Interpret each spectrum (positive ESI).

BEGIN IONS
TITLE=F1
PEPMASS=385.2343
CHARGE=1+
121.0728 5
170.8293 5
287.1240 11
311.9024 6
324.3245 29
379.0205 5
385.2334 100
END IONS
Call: Ion formula probably C22H34NaO4+. tR 1021 s.

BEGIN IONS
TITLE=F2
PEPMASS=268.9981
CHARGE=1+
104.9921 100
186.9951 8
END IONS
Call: Probably not a sample metabolite as such: salt cluster ion, C6H9O6Na4+. Estimated probability 0.97. tR 1021 s.

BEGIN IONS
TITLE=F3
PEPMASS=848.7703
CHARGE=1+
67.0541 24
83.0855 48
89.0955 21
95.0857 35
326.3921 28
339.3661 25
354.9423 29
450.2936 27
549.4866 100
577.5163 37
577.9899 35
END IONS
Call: C53H102NO6+; most likely C53H98O6 as [M+NH4]+. No structure assigned. Estimated probability 0.83. tR 1021 s.
Assigned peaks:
  67.0541 C5H7+
  83.0855 C6H11+
  89.0955 C5H13O+
  95.0857 C7H11+
  549.4866 C35H65O4+
  577.5163 C37H69O4+

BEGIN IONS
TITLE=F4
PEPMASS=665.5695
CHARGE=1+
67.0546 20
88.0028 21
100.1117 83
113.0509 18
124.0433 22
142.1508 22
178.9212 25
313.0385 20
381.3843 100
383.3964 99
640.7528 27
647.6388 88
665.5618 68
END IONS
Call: Low-mass fragments fit 100.1117 C6H14N+, 67.0546 C5H7+. No formula scored well. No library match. tR 1022 s.

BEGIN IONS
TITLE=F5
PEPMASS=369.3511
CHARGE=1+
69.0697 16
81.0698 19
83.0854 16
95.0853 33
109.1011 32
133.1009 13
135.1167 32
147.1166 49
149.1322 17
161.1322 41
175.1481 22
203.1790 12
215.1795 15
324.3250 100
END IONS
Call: Low-mass fragments fit 161.1322 C12H17+, 149.1322 C11H17+, 147.1166 C11H15+, 135.1167 C10H15+, 133.1009 C10H13+, 109.1011 C8H13+, 95.0853 C7H11+, 83.0854 C6H11+, 81.0698 C6H9+, 69.0697 C5H9+. No formula scored well. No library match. tR 1022 s.

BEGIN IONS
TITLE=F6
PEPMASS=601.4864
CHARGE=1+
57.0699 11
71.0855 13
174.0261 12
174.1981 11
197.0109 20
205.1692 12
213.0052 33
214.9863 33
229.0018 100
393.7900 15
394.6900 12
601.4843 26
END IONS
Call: Low-mass fragments fit 71.0855 C5H11+, 57.0699 C4H9+. No formula scored well. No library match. tR 1023 s.

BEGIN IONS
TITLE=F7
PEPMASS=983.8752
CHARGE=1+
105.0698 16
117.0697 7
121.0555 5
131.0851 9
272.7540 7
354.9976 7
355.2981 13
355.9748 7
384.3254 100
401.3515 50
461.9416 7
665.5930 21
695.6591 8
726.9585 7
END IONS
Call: Low-mass fragments fit 131.0851 C10H11+, 117.0697 C9H9+, 105.0698 C8H9+. No formula scored well. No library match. tR 1024 s.

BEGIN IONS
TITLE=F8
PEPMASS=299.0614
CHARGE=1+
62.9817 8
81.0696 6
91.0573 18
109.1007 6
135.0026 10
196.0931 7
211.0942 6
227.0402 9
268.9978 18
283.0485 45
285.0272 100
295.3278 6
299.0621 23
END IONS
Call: Low-mass fragments fit 81.0696 C6H9+. No formula scored well. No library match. tR 1025 s.

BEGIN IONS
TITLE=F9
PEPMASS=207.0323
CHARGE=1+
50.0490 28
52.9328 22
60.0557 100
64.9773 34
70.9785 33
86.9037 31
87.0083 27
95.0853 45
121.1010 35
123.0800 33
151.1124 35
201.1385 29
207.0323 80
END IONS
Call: No formula scored well. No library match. tR 1025 s.

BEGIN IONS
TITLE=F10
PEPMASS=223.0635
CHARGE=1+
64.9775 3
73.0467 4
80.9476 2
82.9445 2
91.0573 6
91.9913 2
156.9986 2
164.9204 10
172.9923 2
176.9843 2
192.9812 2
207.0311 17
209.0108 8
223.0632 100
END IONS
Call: Likely siloxane background ion. Estimated probability 0.95. tR 1026 s.

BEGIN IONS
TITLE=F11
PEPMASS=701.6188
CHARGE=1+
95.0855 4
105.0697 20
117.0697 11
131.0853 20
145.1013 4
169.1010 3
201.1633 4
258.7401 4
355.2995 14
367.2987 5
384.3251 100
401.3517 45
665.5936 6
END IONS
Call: Ion formula probably C44H81N2O4+. Estimated probability 0.67. tR 1026 s.
Assigned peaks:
  105.0697 C8H9+
  117.0697 C9H9+
  131.0853 C10H11+
  145.1013 C11H13+
  201.1633 C15H21+
  355.2995 C25H39O+
  367.2987 C26H39O+
  384.3251 C26H42NO+
  401.3517 C26H45N2O+
Possible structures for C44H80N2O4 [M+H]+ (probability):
  47% CCCCCCC(O)CCCCCCCCCCC(=O)NCc1cccc(CNC(=O)CCCCCCCCCCC(O)CCCCCC)c1
  53% other

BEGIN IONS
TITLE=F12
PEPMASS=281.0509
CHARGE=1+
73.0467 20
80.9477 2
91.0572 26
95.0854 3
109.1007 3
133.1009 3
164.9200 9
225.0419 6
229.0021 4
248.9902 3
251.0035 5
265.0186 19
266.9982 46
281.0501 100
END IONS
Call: Likely siloxane background ion. Estimated probability 0.95. tR 1027 s.

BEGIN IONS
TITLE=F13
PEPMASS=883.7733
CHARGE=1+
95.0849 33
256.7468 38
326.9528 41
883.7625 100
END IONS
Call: The ion is C55H104NaO6+. This ion alone may not settle the call. tR 1027 s.

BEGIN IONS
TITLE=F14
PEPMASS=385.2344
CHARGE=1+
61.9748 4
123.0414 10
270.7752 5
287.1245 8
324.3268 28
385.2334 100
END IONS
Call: Ion formula probably C22H34NaO4+. tR 1027 s.

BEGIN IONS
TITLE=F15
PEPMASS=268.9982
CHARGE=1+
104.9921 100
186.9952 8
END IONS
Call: Probably not a sample metabolite as such: salt cluster ion, C6H9O6Na4+. Estimated probability 0.97. tR 1027 s.

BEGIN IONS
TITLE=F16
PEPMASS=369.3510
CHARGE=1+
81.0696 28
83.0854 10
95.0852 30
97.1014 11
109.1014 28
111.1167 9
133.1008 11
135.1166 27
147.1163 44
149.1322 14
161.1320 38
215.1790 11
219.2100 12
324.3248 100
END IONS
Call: The ion is C27H45+. Estimated probability 1.00. tR 1029 s.
Assigned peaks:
  81.0696 C6H9+
  83.0854 C6H11+
  95.0852 C7H11+
  97.1014 C7H13+
  109.1014 C8H13+
  111.1167 C8H15+
  133.1008 C10H13+
  135.1166 C10H15+
  147.1163 C11H15+
  149.1322 C11H17+
  161.1320 C12H17+
  215.1790 C16H23+
  219.2100 C16H27+
Possible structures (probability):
  29% Cholesterol, CC(C)CCCC(C)C1CCC2C3CC=C4CC(O)CCC4(C)C3CCC12C as [M+H-H2O]+
  10% 5-beta-cholestan-3-beta,6-beta-diol, CC(C)CCCC(C)C1CCC2C3CC(O)C4CC(O)CCC4(C)C3CCC12C as [M+H-2H2O]+
  5% CC(C)CCCC(C)C1CCC2C3CCC4CC(O)CC(O)C4(C)C3CCC12C as [M+H-2H2O]+
  4% 5beta-cholestane-3alpha,7alpha-diol, CC(C)CCCC(C)C1CCC2C3C(O)CC4CC(O)CCC4(C)C3CCC12C as [M+H-2H2O]+
  3% 5alpha-Hydroxycholesterol, CC(C)CCCC(C)C1CCC2C3CCC4(O)CC(O)CCC4(C)C3CCC12C as [M+H-2H2O]+
  49% other

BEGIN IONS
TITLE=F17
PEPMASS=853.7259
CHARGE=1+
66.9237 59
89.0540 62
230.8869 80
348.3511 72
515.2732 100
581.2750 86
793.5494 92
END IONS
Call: The ion is C53H98NaO6+. This ion alone may not settle the call. Much of the strong signal is not assigned to this ion. tR 1029 s.

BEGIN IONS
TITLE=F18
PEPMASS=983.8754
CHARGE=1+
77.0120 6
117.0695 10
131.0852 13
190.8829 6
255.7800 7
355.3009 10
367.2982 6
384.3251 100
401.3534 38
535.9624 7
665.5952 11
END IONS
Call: Low-mass fragments fit 131.0852 C10H11+, 117.0695 C9H9+. No formula scored well. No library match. tR 1030 s.

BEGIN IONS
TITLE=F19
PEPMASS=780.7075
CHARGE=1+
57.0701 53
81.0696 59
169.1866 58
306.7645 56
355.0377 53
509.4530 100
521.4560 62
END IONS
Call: The ion is C48H94NO6+. tR 1031 s.

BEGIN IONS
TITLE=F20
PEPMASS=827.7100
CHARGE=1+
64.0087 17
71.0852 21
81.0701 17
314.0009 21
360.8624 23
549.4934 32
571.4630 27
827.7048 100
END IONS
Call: The ion is C51H96NaO6+. This ion alone may not settle the call. tR 1031 s.

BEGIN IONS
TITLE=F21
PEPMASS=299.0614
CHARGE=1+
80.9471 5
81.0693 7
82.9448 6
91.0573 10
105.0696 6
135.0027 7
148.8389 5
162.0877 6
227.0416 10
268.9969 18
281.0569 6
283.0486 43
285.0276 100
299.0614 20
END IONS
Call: Low-mass fragments fit 81.0693 C6H9+. No formula scored well. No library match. tR 1032 s.

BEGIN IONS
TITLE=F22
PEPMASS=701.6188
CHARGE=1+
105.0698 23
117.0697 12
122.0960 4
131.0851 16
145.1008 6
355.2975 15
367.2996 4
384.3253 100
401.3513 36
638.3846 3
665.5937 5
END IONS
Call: Ion formula probably C44H81N2O4+. Class: Fatty Acyls. Estimated probability 0.67. tR 1033 s.
Assigned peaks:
  105.0698 C8H9+
  117.0697 C9H9+
  131.0851 C10H11+
  145.1008 C11H13+
  355.2975 C25H39O+
  384.3253 C26H42NO+
  401.3513 C26H45N2O+
Possible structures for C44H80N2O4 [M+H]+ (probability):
  47% CCCCCCC(O)CCCCCCCCCCC(=O)NCc1cccc(CNC(=O)CCCCCCCCCCC(O)CCCCCC)c1
  53% other

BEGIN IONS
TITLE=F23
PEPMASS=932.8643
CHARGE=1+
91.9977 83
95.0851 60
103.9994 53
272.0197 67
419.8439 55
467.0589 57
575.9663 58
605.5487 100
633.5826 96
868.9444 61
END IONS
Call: Ion formula probably C59H114NO6+. tR 1033 s.

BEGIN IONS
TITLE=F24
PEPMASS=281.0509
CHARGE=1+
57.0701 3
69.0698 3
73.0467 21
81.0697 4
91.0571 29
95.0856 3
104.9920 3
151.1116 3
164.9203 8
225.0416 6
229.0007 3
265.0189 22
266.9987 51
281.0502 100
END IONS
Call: Likely siloxane background ion. Estimated probability 0.95. tR 1033 s.

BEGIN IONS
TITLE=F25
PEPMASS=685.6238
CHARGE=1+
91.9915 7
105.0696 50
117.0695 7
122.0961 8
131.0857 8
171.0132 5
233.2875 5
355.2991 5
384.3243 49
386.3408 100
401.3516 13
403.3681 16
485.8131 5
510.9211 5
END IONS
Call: Ion formula probably C44H81N2O3+. Estimated probability 0.67. tR 1033 s.
Assigned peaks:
  105.0696 C8H9+
  117.0695 C9H9+
  122.0961 C8H12N+
  131.0857 C10H11+
  355.2991 C25H39O+
  384.3243 C26H42NO+
  386.3408 C26H44NO+
  401.3516 C26H45N2O+
  403.3681 C26H47N2O+
Possible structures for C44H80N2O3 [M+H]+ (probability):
  15% CCCCCCCCCCCCCCCCCC(=O)NCc1cccc(CNC(=O)CCCCCCCCCCC(O)CCCCCC)c1
  4% CCCCCCCCCCCCCCCCCC(=O)NCc1ccc(CNC(=O)CCCCCCCCCCC(O)CCCCCC)cc1 (in silico)
  81% other

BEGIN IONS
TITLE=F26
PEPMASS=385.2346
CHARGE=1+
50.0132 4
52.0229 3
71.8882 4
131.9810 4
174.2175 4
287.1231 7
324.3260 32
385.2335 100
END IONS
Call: Ion formula probably C22H34NaO4+. This scan alone may not settle the call. tR 1034 s.

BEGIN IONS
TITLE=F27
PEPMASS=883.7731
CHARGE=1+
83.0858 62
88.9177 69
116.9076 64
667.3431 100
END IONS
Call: The ion is C55H104NaO6+. This ion alone may not settle the call. tR 1034 s.

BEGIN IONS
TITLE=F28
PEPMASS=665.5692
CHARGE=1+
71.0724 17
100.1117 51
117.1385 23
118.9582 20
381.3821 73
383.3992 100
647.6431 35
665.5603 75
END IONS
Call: Low-mass fragments fit 117.1385 C6H17N2+, 100.1117 C6H14N+. No formula scored well. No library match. tR 1035 s.

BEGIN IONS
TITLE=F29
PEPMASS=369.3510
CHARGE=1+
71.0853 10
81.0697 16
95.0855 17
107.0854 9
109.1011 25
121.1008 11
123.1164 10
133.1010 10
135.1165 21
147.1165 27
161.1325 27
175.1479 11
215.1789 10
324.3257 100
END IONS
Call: The ion is C27H45+. Class: Steroids and steroid derivatives. Estimated probability 0.99. tR 1035 s.
Assigned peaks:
  71.0853 C5H11+
  81.0697 C6H9+
  95.0855 C7H11+
  107.0854 C8H11+
  109.1011 C8H13+
  121.1008 C9H13+
  123.1164 C9H15+
  133.1010 C10H13+
  135.1165 C10H15+
  147.1165 C11H15+
  161.1325 C12H17+
  175.1479 C13H19+
  215.1789 C16H23+

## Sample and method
Sample origin: Homo sapiens
MS platform: Thermo Q Exactive Orbitrap
Preparation in this study: Cells washed with saline, scraped into cold methanol with internal standards; polar lipids analysed on a C18 column (A549 also on C30), positive mode, Q Exactive Orbitrap, full scan 220-2500 m/z at 140,000 resolution.
Strain: A549
Method: reversed phase C18, positive mode
Material: lung cancer cells
Genotype: wild type
Time: 24 hours
Dataset: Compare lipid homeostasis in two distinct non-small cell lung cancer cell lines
